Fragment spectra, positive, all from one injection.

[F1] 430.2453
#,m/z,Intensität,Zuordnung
1,84.0810,541,C5H10N+
2,129.1023,270,C6H13N2O+
3,165.1387,68,C10H17N2+
4,188.0707,160,C11H10NO2+
5,205.0974,157,C11H13N2O2+
6,208.1447,74,C11H18N3O+
7,209.1287,194,C11H17N2O2+
8,226.1553,483,C11H20N3O2+
9,244.1654,43,C11H22N3O3+ (loss of C11H10N2O)
10,265.1657,49,C13H21N4O2+ (loss of C9H11NO2)
11,302.1497,1000,C16H20N3O3+ (loss of C6H12N2O)
12,394.2235,62,C22H28N5O2+ (loss of 2 H2O)
13,412.2343,179,C22H30N5O3+ (loss of H2O)
14,413.2204,41,C22H29N4O4+ (loss of NH3)
15,430.2454,669,C22H32N5O4+ (precursor)
Result: Likely NCCCCC(N)C(=O)N1CCCC1C(=O)NC(Cc1c[nH]c2ccccc12)C(=O)O or a close isomer (C22H31N5O4, [M+H]+). Class: Carboxylic acids and derivatives. Confidence 0.73. RT = 1.6 min.
Structure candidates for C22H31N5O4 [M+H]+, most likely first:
NCCCCC(N)C(=O)N1CCCC1C(=O)NC(Cc1c[nH]c2ccccc12)C(=O)O: 0.73
none of these: 0.27

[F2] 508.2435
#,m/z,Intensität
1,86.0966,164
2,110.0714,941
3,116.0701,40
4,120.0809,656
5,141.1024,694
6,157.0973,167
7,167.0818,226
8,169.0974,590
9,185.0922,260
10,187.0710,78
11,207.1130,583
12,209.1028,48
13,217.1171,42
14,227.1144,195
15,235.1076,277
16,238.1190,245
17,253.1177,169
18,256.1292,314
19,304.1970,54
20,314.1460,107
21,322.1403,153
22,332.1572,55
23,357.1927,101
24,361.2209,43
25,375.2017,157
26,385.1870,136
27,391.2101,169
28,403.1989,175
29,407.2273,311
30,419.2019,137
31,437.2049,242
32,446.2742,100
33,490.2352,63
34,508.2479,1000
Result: By mass alone: 169.0974 C8H13N2O2+, 167.0818 C8H11N2O2+, 157.0973 C7H13N2O2+, 141.1024 C7H13N2O+, 120.0809 C8H10N+, 110.0714 C5H8N3+, 86.0966 C5H12N+. Often a marker: 120.0809 (phenylalanine immonium), 110.0714 (histidine immonium), 86.0966 (leucine or isoleucine immonium); isomers are possible. RT = 1.7 min

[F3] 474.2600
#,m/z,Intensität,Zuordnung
1,84.0447,101,C4H6NO+
2,84.0809,93,C5H10N+
3,86.0966,1000,C5H12N+
4,102.0551,235,C4H8NO2+
5,104.0529,300,
6,118.0864,91,C5H12NO2+
7,129.1022,211,C6H13N2O+
8,132.1023,81,C6H14NO2+
9,133.0609,78,C4H9N2O3+
10,169.0973,102,C8H13N2O2+
11,183.1130,91,C9H15N2O2+
12,183.1490,276,C10H19N2O+
13,197.0919,305,C9H13N2O3+
14,197.1284,241,C10H17N2O2+
15,201.1058,90,
16,203.1022,133,C8H15N2O4+
17,211.1447,105,C11H19N2O2+
18,214.1184,589,C9H16N3O3+
19,216.0977,86,C8H14N3O4+
20,226.0823,119,C9H12N3O4+
21,228.1349,124,C10H18N3O3+
22,229.1188,207,C10H17N2O4+
23,243.1343,778,C11H19N2O4+
24,244.0930,324,C9H14N3O5+
25,244.1661,89,C11H22N3O3+
26,246.1443,87,C10H20N3O4+
27,261.1471,79,
28,294.1818,73,C15H24N3O3+ (loss of C10H12O3)
29,298.1394,92,C13H20N3O5+ (loss of C12H16O)
30,342.1859,299,C24H24NO+ (loss of CH12N2O5)
31,343.1609,104,
32,343.1987,118,C17H29NO6+•
33,346.1742,122,
34,411.2222,127,
35,429.2116,105,
36,457.2118,91,
Result: Best ion formula, uncertain: C25H36N3O6+. The call may need more than this one scan. Confidence 0.54. RT = 1.6 min.
Structure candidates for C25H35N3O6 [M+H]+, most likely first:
Di-dihydrocaffeoyl spermidine, O=C(CCc1ccc(O)c(O)c1)NCCCCNCCCNC(=O)CCc1ccc(O)c(O)c1: 0.22
NCCCN(CCCCNC(=O)CCc1ccc(O)c(O)c1)C(=O)CCc1ccc(O)c(O)c1: 0.04
NCCCCN(CCCNC(=O)CCc1ccc(O)c(O)c1)C(=O)CCc1ccc(O)c(O)c1: 0.03
NCCCNCCCCN(C(=O)CCc1ccc(O)c(O)c1)C(=O)CCc1ccc(O)c(O)c1: 0.03
none of these: 0.68

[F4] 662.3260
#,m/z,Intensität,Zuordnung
1,110.0713,127,C5H8N3+
2,130.0502,69,C5H8NO3+
3,147.0763,249,C5H11N2O3+
4,176.0825,57,C9H10N3O+
5,221.1034,198,C10H13N4O2+
6,227.1025,75,C10H15N2O4+
7,244.1293,857,C10H18N3O4+
8,249.0987,381,C11H13N4O3+
9,260.1141,119,
10,278.1245,434,
11,306.1195,1000,
12,373.1971,98,
13,391.2091,271,
14,419.2040,540,
15,662.3267,275,C29H44N9O9+ (precursor)
Result: Ion C29H44N9O9+, likely [M+H]+ of C29H43N9O9; structure open. Confidence 0.75. RT = 1.7 min.
Structure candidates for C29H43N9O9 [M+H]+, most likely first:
CCC(C)C(NC(=O)CNC(=O)C(Cc1cnc[nH]1)NC(=O)C1CCC(=O)N1)C(=O)N1CCCC1C(=O)NC(CCC(N)=O)C(=O)O (in silico): 0.08
CC(C)CC(NC(=O)CNC(=O)C(Cc1cnc[nH]1)NC(=O)C1CCC(=O)N1)C(=O)N1CCCC1C(=O)NC(CCC(N)=O)C(=O)O (in silico): 0.05
none of these: 0.87

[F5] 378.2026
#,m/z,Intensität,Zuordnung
1,116.0707,817,C5H10NO2+
2,136.0758,1000,C8H10NO+
3,235.1443,604,C13H19N2O2+ (loss of C6H9NO3)
4,263.1391,194,C14H19N2O3+ (loss of C5H9NO2)
5,279.1348,61,C14H19N2O4+ (loss of C5H9NO)
Result: Tentatively Tyr-Val-Pro, CC(C)C(NC(=O)C(N)Cc1ccc(O)cc1)C(=O)N1CCCC1C(=O)O or a related isomer (C19H27N3O5, [M+H]+). Class: Carboxylic acids and derivatives. Confidence 0.52. RT = 1.6 min.
Structure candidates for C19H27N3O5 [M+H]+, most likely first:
Val-Tyr-Pro, CC(C)C(N)C(=O)NC(Cc1ccc(O)cc1)C(=O)N1CCCC1C(=O)O: 0.27
Tyr-Val-Pro, CC(C)C(NC(=O)C(N)Cc1ccc(O)cc1)C(=O)N1CCCC1C(=O)O: 0.20
none of these: 0.53

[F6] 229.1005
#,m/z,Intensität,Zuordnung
1,125.0710,205,C6H9N2O+ (loss of C4H8OS)
2,153.1023,97,C8H13N2O+ (loss of C2H4OS)
3,181.0972,1000,C9H13N2O2+ (loss of CH4S)
4,229.1007,198,C10H17N2O2S+ (precursor)
Result: Tentatively cyclo(methionylpropyl), CSCCC1NC(=O)C2CCCN2C1=O or a related isomer (C10H16N2O2S, [M+H]+). Confidence 0.59. RT = 1.7 min.
Structure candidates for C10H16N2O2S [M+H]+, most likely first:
cyclo(methionylpropyl), CSCCC1NC(=O)C2CCCN2C1=O: 0.59
none of these: 0.41

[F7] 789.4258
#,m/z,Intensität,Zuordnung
1,86.0966,42,C5H12N+
2,110.0713,990,C5H8N3+
3,123.0551,41,C6H7N2O+
4,126.0550,47,C6H8NO2+
5,155.0927,566,C6H11N4O+
6,183.1494,67,C10H19N2O+
7,195.1122,44,C10H15N2O2+
8,211.1443,67,C11H19N2O2+
9,217.1185,482,C9H17N2O4+
10,220.1198,41,C10H14N5O+
11,221.1037,112,C10H13N4O2+
12,235.1186,42,
13,248.1143,122,C11H14N5O2+
14,249.0983,435,C11H13N4O3+
15,266.1247,605,
16,314.1707,1000,C14H24N3O5+
17,322.1766,56,
18,339.2037,63,
19,448.2652,41,
20,476.2619,285,
21,524.3080,167,
22,789.4260,360,C36H57N10O10+ (precursor)
Result: Best ion formula, uncertain: C36H57N10O10+. Confidence 0.68. RT = 1.7 min.
Structure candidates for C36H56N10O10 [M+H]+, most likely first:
CC(C)CC(NC(=O)C1CCCN1C(=O)C(CCC(N)=O)NC(=O)C(N)Cc1cnc[nH]1)C(=O)N1CCCC1C(=O)N1CCCC1C(=O)NC(C(=O)O)C(C)O (in silico): 0.08
CCC(C)C(NC(=O)C1CCCN1C(=O)C(CCC(N)=O)NC(=O)C(N)Cc1cnc[nH]1)C(=O)N1CCCC1C(=O)N1CCCC1C(=O)NC(C(=O)O)C(C)O (in silico): 0.03
none of these: 0.89

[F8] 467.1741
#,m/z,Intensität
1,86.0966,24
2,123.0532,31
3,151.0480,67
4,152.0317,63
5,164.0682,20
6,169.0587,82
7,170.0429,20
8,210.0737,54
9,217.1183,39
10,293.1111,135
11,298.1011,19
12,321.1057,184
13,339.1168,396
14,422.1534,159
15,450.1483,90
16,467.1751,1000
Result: Neutral losses: NH3 to 450.1483, CH3NO to 422.1534. By mass alone: 86.0966 C5H12N+. Tentative formulas, best first: C18H28N4NaO9+, score 0.30. RT = 1.7 min

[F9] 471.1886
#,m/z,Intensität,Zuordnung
1,96.0419,14,C3H7NNaO+
2,138.0526,17,C5H9NNaO2+
3,155.0429,25,C4H8N2NaO3+
4,172.0399,32,
5,181.0580,31,C6H10N2NaO3+
6,199.0690,84,C6H12N2NaO4+
7,225.0849,24,C8H14N2NaO4+
8,240.0771,18,
9,243.0950,47,
10,244.1290,21,C10H18N3O4+
11,269.0931,60,
12,284.1029,47,
13,286.0828,78,C9H17N3NaO4S+ (loss of C9H15NO3)
14,312.0990,39,C11H19N3NaO4S+ (loss of C7H13NO3)
15,328.1298,27,C12H23N3NaO4S+ (loss of C6H9NO3)
16,330.1093,234,C11H21N3NaO5S+ (loss of C7H11NO2)
17,370.1408,16,C14H25N3NaO5S+ (loss of C4H7NO2)
18,374.1363,179,C13H25N3NaO6S+ (loss of C5H7NO)
19,383.1364,50,C14H24N4NaO5S+ (loss of C4H8O2)
20,409.1538,14,
21,427.1619,318,C16H28N4NaO6S+ (loss of C2H4O)
22,471.1888,1000,C18H32N4NaO7S+ (precursor)
Result: Likely CSCCC(NC(=O)C(NC(=O)C(N)C(C)O)C(C)O)C(=O)N1CCCC1C(=O)O or a close isomer (C18H32N4O7S, [M+Na]+). Class: Carboxylic acids and derivatives. Confidence 0.74. RT = 1.6 min.
Structure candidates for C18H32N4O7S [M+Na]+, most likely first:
CSCCC(NC(=O)C(NC(=O)C(N)C(C)O)C(C)O)C(=O)N1CCCC1C(=O)O: 0.74
none of these: 0.26

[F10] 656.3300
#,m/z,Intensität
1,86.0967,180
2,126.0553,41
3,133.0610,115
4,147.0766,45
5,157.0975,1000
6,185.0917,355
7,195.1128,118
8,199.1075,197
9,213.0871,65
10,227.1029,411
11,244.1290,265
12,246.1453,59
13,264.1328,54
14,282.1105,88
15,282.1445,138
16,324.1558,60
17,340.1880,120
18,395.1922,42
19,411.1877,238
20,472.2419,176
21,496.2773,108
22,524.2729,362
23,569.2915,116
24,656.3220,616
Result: By mass alone: 157.0975 C7H13N2O2+, 86.0967 C5H12N+. Often a marker: 86.0967 (leucine or isoleucine immonium); isomers are possible. RT = 1.6 min

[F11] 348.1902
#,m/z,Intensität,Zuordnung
1,101.0710,79,C4H9N2O+
2,116.0706,385,C5H10NO2+
3,136.0615,28,
4,138.0526,240,C5H9NNaO2+
5,154.0840,94,C6H13NNaO2+ (loss of C10H14N2O2)
6,157.0974,336,C7H13N2O2+ (loss of C9H14NNaO2)
7,171.1494,35,C9H19N2O+ (loss of C7H8NNaO3)
8,205.1008,173,
9,217.0952,82,C10H14N2NaO2+ (loss of C6H13NO2)
10,233.0952,49,
11,235.1052,220,C10H16N2NaO3+ (loss of C6H11NO)
12,249.0850,75,C10H14N2NaO4+ (loss of C6H13N)
13,251.1364,185,C11H20N2NaO3+ (loss of C5H7NO)
14,348.1900,1000,C16H27N3NaO4+ (precursor)
Result: Ion C16H27N3NaO4+, likely [M+Na]+ of C16H27N3O4; structure open. Another ion of the same compound would help confirm this. Confidence 0.80. RT = 1.7 min

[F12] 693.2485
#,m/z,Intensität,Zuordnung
1,96.0444,45,C5H6NO+
2,139.0866,343,
3,165.0661,283,C8H9N2O2+
4,167.0816,379,C8H11N2O2+
5,183.0766,55,C8H11N2O3+
6,199.1079,121,C9H15N2O3+
7,210.1239,113,C10H16N3O2+
8,224.1034,75,C10H14N3O3+
9,227.1026,333,
10,229.1178,49,
11,296.1234,58,C13H18N3O5+
12,321.1556,1000,
13,326.1712,96,C15H24N3O5+
14,344.1809,197,C15H26N3O6+
15,349.1505,420,
16,450.1967,96,
17,478.1932,493,
18,576.1719,48,C21H31N5O12P+ (loss of C5H11NO2)
19,577.2651,84,C24H42N4O10P+ (loss of C2N2O4)
20,595.2731,315,C26H39N6O10+ (loss of H3PO4)
Result: Best ion formula, uncertain: C26H42N6O14P+. Confidence 0.55. RT = 1.7 min.
Structure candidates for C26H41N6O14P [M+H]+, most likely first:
CC(NC(=O)C1CCC(=O)N1)C(=O)NC(COP(=O)(O)O)C(=O)N1CCCC1C(=O)NC(CCC(=O)O)C(=O)NC(C(=O)O)C(C)C (in silico): 0.13
none of these: 0.87

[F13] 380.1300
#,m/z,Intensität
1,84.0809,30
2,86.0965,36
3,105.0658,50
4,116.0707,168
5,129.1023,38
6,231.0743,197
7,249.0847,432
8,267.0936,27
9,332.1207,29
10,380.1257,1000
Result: Tentative formulas, best first: C13H22N3O10+, score 0.56. If right, neutral C13H21N3O10, [M+H]+. If C13H22N3O10+: fragment formulas: 129.1023 C6H13N2O+, 116.0707 C5H10NO2+, 105.0658 C3H9N2O2+, 86.0965 C5H12N+, 84.0809 C5H10N+. RT = 1.7 min

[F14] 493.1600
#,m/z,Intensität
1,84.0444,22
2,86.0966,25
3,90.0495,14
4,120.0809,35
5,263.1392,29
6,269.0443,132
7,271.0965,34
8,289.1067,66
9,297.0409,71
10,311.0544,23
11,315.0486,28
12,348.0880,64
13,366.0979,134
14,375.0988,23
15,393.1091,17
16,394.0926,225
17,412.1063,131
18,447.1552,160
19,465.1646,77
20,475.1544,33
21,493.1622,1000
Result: Neutral losses: CO to 465.1646, CH2O2 to 447.1552. Tentative formulas, best first: C26H25N2O8+, score 0.70. If C26H25N2O8+: fragments: 465.1646 C25H25N2O7+, 447.1552 C25H23N2O6+, 394.0926 C21H16NO7+, 393.1091 C21H17N2O6+, 375.0988 C21H15N2O5+, 366.0979 C20H16NO6+, 348.0880 C20H14NO5+, 311.0544 C17H11O6+, 297.0409 C16H9O6+, 289.1067 C16H17O5+, 271.0965 C16H15O4+, 269.0443 C15H9O5+, 263.1392 C14H19N2O3+, 120.0809 C8H10N+, 86.0966 C5H12N+, 84.0444 C4H6NO+. RT = 1.7 min

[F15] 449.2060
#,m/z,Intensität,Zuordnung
1,104.0530,1000,C4H10NS+
2,116.0707,499,C5H10NO2+
3,130.0864,154,C6H12NO2+
4,141.0660,114,C6H9N2O2+
5,157.0974,77,C7H13N2O2+
6,175.1078,141,C7H15N2O3+
7,185.0923,539,C8H13N2O3+
8,203.1028,209,C8H15N2O4+
9,247.1114,350,C10H19N2O3S+
10,271.1110,57,C12H19N2O3S+ (loss of C6H14N2O4)
11,316.1328,278,C13H22N3O4S+ (loss of C5H11NO3)
Result: Tentatively CSCCC(NC(=O)C(NC(=O)C(N)C(C)O)C(C)O)C(=O)N1CCCC1C(=O)O or a related isomer (C18H32N4O7S, [M+H]+). Class: Carboxylic acids and derivatives. Confidence 0.55. RT = 1.6 min.
Structure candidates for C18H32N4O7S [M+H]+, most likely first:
CSCCC(NC(=O)C(NC(=O)C(N)C(C)O)C(C)O)C(=O)N1CCCC1C(=O)O: 0.55
none of these: 0.45

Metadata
Listed for the study as a whole: Pseudomonas, Bacillus
MS platform: Q Exactive
Run details: time: 96 h; medium: LB agar
Study: Pseud Bac timecourse 2
